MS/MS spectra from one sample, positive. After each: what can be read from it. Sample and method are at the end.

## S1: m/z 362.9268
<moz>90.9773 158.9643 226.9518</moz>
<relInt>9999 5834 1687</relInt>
Probably not a sample metabolite as such: salt cluster ion, C5H5O10Na6+. Elutes at 12.5 min.

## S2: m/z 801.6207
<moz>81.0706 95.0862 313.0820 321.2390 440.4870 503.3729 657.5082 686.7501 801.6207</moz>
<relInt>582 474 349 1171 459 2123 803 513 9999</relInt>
<ann>"C6H9+" "C7H11+" "" "" "" "" "C39H70NaO6+" "" "C47H86NaO8+ (precursor)"</ann>
Best ion formula, uncertain: C47H86NaO8+. Elutes at 12.4 min.

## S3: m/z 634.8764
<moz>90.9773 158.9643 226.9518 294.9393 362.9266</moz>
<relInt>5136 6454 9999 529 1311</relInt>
Reads as inorganic or metal-containing ion. Elutes at 12.5 min.

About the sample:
Acquired on: Q Exactive
Study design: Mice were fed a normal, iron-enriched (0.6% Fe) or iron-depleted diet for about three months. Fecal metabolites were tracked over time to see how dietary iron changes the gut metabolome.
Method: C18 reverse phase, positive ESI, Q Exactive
Run type: blank
Project: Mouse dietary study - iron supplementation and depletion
